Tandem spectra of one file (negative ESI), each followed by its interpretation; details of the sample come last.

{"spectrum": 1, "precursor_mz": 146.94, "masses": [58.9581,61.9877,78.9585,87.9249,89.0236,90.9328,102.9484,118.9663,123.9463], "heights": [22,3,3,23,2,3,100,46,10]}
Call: Reads as inorganic or metal-containing ion. (p = 0.80). Retention time: 655 s. Collision energy 30.

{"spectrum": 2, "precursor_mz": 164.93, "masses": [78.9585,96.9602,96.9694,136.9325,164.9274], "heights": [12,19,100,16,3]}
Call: Reads as inorganic or metal-containing ion. (p = 0.80). Retention time: 658 s. Collision energy 30.

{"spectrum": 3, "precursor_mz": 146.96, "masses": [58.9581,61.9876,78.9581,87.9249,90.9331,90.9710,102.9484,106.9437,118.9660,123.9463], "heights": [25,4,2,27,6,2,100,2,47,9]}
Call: Reads as inorganic or metal-containing ion. (p = 0.80) The spectrum may be mixed. Retention time: 659 s. Collision energy 30.

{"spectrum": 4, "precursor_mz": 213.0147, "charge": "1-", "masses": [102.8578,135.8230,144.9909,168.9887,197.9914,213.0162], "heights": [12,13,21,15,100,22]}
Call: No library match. Formula: undetermined. The spectrum may be mixed. Retention time: 660 s. Collision energy 30.

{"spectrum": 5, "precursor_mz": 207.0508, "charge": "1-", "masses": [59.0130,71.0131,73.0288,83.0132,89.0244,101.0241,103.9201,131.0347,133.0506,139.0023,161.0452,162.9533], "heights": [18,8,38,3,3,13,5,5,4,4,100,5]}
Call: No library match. Formula: undetermined. Fragments with one fitting formula: 161.0452 C6H9O5-, 101.0241 C4H5O3-. Retention time: 661 s. Collision energy 30.

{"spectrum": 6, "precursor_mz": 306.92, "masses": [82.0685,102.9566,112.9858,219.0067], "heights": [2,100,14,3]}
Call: Probably not a sample metabolite as such: salt cluster ion, C4H4O8ClNa4-. (p = 0.94). Retention time: 661 s. Collision energy 30.

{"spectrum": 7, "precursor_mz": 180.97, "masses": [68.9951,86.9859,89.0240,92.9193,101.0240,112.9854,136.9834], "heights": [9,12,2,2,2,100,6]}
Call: Reads as inorganic or metal-containing ion. (p = 0.80). Retention time: 662 s. Collision energy 30.

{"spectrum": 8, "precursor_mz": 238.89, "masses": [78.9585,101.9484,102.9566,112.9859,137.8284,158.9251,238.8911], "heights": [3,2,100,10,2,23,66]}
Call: Reads as inorganic or metal-containing ion. (p = 0.80) The spectrum may be mixed. Retention time: 662 s. Collision energy 30.

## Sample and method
Species: Zea mays
Mass spectrometer: Thermo Q Exactive Orbitrap
Preparation in this study: Reversed phase LC on ACE Excel 2 C18-PFP column (100 x 2.1 mm, 2 um), Thermo Q Exactive Orbitrap, positive and negative mode.
Method: negative mode
Treatment: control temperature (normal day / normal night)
Material: Maize kernel
Time: 16 days after pollination
This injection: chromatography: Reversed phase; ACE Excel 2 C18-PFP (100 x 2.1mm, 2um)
Data set: 2014 Biotron Experiment Metabolites
